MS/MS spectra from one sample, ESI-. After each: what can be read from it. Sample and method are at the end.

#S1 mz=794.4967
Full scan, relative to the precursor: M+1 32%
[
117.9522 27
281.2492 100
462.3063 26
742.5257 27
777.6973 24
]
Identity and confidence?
Ion formula probably C43H73NO10P-. A better scan would help confirm this. It comes off at 6.9 min. Collision energy 30.

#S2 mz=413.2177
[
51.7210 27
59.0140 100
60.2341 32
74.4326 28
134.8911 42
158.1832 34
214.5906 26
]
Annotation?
Ion formula probably C21H33O8-. Some main peaks are unassigned, so the spectrum may be mixed. The spectrum may be mixed. It comes off at 6.9 min. Collision energy 30.

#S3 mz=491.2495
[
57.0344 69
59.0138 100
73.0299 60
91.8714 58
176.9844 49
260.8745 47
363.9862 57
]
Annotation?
Ion formula probably C23H39O11-. Another ion of the same compound would help confirm this. Estimated probability 0.59. The spectrum may be mixed. It comes off at 6.9 min. Collision energy 30.
Fragment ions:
73.0299 C3H5O2-
59.0138 C2H3O2-
57.0344 C3H5O-

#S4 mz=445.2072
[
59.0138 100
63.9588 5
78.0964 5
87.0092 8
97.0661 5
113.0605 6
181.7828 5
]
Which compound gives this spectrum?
Ion formula probably C21H33O10-. Estimated probability 0.57. The spectrum may be mixed. It comes off at 6.9 min. Collision energy 30.
Fragment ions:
113.0605 C6H9O2-
97.0661 C6H9O-
87.0092 C3H3O3-
59.0138 C2H3O2-

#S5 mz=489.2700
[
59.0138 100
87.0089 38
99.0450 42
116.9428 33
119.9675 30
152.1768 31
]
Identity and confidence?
Ion formula probably C24H41O10-. Another ion of the same compound would help confirm this. Estimated probability 0.87. The spectrum may be mixed. It comes off at 6.9 min. Collision energy 30.
Fragment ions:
99.0450 C5H7O2-
87.0089 C3H3O3-
59.0138 C2H3O2-

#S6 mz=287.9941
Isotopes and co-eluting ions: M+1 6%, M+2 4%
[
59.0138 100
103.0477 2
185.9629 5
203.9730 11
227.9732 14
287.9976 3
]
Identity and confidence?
Losses from the precursor: C2H4O2 to 227.9732. Candidate ion formulas, none certain: C8H8N3O5P2-, score 0.59; C6H11NO8PS-, score 0.22. If right, neutral C8H9N3O5P2, [M-H]-. If C8H8N3O5P2-: fragment formulas: 227.9732 C6H4N3O3P2-, 203.9730 C4H4N3O3P2-, 59.0138 C2H3O2-. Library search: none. It comes off at 6.9 min. Collision energy 30.

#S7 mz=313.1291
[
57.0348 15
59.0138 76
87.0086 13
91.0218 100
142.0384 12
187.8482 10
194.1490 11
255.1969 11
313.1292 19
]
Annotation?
Ion formula C15H21O7-; adduct and structure open. Another ion of the same compound would help confirm this. The spectrum may be mixed. It comes off at 6.9 min. Collision energy 30.

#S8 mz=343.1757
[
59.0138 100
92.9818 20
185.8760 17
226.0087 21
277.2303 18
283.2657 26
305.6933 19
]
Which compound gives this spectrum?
Ion formula probably C17H27O7-. The spectrum may be mixed. It comes off at 6.9 min. Collision energy 30.

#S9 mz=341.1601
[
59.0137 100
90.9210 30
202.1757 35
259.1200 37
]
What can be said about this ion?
Ion formula C17H25O7-; adduct and structure open. The spectrum may be mixed. It comes off at 6.9 min. Collision energy 30.

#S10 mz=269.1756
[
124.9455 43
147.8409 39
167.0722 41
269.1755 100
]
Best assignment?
Ion formula probably C15H25O4-. A better scan would help confirm this. The spectrum may be mixed. It comes off at 6.9 min. Collision energy 30.

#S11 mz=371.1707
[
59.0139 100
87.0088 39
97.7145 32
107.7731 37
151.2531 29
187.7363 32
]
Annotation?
Ion formula C18H27O8-; adduct and structure open. Estimated probability 0.99. The spectrum may be mixed. It comes off at 6.9 min. Collision energy 30.
Fragment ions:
87.0088 C3H3O3-
59.0139 C2H3O2-

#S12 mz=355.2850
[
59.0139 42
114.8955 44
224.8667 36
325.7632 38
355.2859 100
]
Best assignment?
Ion formula probably C21H39O4-. The spectrum may be mixed. It comes off at 6.9 min. Collision energy 30.

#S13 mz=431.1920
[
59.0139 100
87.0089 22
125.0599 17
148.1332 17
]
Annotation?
Ion formula probably C20H31O10-. Estimated probability 0.69. The spectrum may be mixed. It comes off at 6.9 min. Collision energy 30.
Fragment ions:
125.0599 C7H9O2-
87.0089 C3H3O3-
59.0139 C2H3O2-

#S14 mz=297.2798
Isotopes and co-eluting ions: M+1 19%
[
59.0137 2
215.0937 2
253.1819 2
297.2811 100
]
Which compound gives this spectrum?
Ion formula probably C19H37O2-. A better scan would help confirm this. It comes off at 7.0 min. Collision energy 30.

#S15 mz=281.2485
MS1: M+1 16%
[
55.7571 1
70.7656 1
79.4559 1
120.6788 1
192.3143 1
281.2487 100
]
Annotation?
Ion formula probably C18H33O2-. May be an in-source fragment. It comes off at 7.0 min. Collision energy 30.

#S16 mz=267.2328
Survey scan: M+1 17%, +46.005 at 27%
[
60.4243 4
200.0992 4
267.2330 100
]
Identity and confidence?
Ion formula C17H31O2-; adduct and structure open. A better scan would help confirm this. It comes off at 7.0 min. Collision energy 30.

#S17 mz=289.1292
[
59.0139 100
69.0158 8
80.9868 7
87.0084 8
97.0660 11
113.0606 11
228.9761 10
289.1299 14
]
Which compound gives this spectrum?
Ion formula probably C13H21O7-. Estimated probability 0.80. The spectrum may be mixed. It comes off at 7.0 min. Collision energy 30.
Fragment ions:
289.1299 C13H21O7- (precursor)
113.0606 C6H9O2-
97.0660 C6H9O-
87.0084 C3H3O3-
59.0139 C2H3O2-

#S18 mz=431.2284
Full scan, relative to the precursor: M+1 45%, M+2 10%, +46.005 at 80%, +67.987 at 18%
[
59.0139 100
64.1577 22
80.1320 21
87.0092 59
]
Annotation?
Ion formula probably C21H35O9-. Estimated probability 0.57. It comes off at 7.0 min. Collision energy 30.
Fragment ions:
87.0092 C3H3O3-
59.0139 C2H3O2-

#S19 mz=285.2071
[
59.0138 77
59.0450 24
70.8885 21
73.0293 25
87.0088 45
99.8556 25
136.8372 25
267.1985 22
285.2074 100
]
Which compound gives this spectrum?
Ion formula C16H29O4-; adduct and structure open. A better scan would help confirm this. Estimated probability 0.95. The spectrum may be mixed. It comes off at 7.0 min. Collision energy 30.
Fragment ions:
285.2074 C16H29O4- (precursor)
87.0088 C3H3O3-
73.0293 C3H5O2-
59.0138 C2H3O2-

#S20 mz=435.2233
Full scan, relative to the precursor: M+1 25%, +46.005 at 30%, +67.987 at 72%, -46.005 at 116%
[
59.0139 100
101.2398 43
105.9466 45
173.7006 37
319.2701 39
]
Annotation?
Ion formula probably C20H35O10-. A better scan would help confirm this. Some main peaks are unassigned, so the spectrum may be mixed. It comes off at 7.0 min. Collision energy 30.

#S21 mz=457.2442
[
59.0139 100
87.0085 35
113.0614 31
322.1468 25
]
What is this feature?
Ion formula probably C23H37O9-. Estimated probability 0.66. The spectrum may be mixed. It comes off at 7.0 min. Collision energy 30.
Fragment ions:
113.0614 C6H9O2-
87.0085 C3H3O3-
59.0139 C2H3O2-

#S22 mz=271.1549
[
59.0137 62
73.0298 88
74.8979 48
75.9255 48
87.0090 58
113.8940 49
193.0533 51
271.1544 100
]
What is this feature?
Ion formula probably C14H23O5-. Estimated probability 0.65. The spectrum may be mixed. It comes off at 7.0 min. Collision energy 30.
Fragment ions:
271.1544 C14H23O5- (precursor)
87.0090 C3H3O3-
73.0298 C3H5O2-
59.0137 C2H3O2-

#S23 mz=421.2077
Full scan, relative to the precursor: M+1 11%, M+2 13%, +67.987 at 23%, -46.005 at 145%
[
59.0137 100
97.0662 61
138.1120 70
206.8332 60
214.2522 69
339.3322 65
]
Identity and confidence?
Ion formula probably C19H33O10-. A better scan would help confirm this. Some main peaks are unassigned, so the spectrum may be mixed. It comes off at 7.0 min. Collision energy 30.

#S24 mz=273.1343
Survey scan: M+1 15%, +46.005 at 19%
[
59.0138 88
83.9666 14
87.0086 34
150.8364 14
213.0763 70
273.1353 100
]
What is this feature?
Ion formula probably C13H21O6-. Estimated probability 0.90. It comes off at 7.0 min. Collision energy 30.
Fragment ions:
273.1353 C13H21O6- (precursor)
213.0763 C10H13O5- loss of C3H8O
87.0086 C3H3O3-
59.0138 C2H3O2-

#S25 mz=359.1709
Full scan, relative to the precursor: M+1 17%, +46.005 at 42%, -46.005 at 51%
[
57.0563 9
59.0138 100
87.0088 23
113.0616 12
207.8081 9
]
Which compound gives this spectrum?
Ion formula C17H27O8-; adduct and structure open. A better scan would help confirm this. Estimated probability 0.97. It comes off at 7.0 min. Collision energy 30.
Fragment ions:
113.0616 C6H9O2-
87.0088 C3H3O3-
59.0138 C2H3O2-

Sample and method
Organism or sample type: Caenorhabditis elegans
Instrument: Thermo Orbitrap ID-X Tribrid
Time: day 1 adult
Material: whole worms (day 1 adults)
Genotype: wild type
Medium: NGM plates with OP50, 51 mM NaCl
Method: negative mode lipidomics, C18
Sample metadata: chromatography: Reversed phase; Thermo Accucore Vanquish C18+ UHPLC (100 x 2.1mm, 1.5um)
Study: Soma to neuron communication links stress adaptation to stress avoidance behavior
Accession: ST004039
